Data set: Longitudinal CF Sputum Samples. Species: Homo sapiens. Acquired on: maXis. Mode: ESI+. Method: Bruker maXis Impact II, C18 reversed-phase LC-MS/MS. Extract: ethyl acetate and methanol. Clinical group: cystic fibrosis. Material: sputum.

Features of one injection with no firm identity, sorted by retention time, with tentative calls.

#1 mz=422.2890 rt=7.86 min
105.0720   9; 137.1342   12 "C10H17+"; 147.1196   15; 153.0602   9; 163.1191   9; 199.0255   8; 208.1334   26 "C12H18NO2+"; 209.1216   19; 250.1432   100 "C14H20NO3+ loss of C10H20O2"; 251.1496   13
Assignment: Best ion formula, uncertain: C24H40NO5+. Estimated probability 0.53.

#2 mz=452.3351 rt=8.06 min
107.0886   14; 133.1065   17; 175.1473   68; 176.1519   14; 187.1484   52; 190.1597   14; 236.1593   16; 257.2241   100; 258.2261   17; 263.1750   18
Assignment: Likely formula C26H42O5 ([M+NH4]+, ion C26H46NO5+).

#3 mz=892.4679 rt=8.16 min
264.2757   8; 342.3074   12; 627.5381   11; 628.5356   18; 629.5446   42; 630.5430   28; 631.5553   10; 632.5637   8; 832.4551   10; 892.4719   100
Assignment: Losses from the precursor: C2H4O2 to 832.4551.

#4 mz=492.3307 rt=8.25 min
139.0771   3; 173.1326   100 "C13H17+"; 173.1735   3; 174.1373   21; 185.0783   20; 185.1332   11 "C14H17+"; 186.1390   3; 255.2120   15 "C19H27+"; 327.2286   14; 363.1732   4
Assignment: Composition C28H46NO6+; not identified further. A better scan would help confirm this. Estimated probability 0.94.

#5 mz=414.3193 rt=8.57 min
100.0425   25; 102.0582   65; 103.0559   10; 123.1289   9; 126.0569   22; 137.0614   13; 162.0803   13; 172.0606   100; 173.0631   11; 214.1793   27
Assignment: No annotation.

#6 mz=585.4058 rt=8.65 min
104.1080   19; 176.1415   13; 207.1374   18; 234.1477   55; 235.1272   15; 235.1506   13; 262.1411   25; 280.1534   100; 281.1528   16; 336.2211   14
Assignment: Low-mass fragments fit 104.1080 C5H14NO+. Often a marker: 104.1080 (choline); isomers are possible.

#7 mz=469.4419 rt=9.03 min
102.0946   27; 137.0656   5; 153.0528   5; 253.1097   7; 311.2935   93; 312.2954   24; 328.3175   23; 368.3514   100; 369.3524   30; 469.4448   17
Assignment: Best ion formula, uncertain: C29H58NO3+. What was isolated is the M+1 isotope of that ion. Estimated probability 0.73.

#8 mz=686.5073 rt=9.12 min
117.0912   24 "C6H13O2+"; 184.0763   100 "C12H10NO+"; 233.1787   35; 267.1255   19; 291.2148   26; 429.2750   21 "C21H43NaO5P+"; 523.3805   19 "C27H56O7P+ loss of C9H18NNa"; 563.3762   21; 607.4345   21; 679.4512   17
Assignment: Best ion formula, uncertain: C36H74NNaO7P+. Another ion of the same compound would help confirm this. Estimated probability 0.88.

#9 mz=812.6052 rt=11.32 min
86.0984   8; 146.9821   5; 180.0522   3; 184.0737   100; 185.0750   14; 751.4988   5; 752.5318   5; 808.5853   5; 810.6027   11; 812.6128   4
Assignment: A weak lead: PC 38:4, C46H84NO8P, [M+H]+. What was isolated is the M+2 isotope of that ion. Estimated probability 0.66.

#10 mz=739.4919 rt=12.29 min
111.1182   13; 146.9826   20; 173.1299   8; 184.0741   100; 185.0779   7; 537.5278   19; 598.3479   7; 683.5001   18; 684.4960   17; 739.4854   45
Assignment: Low-mass fragments fit 111.1182 C8H15+.
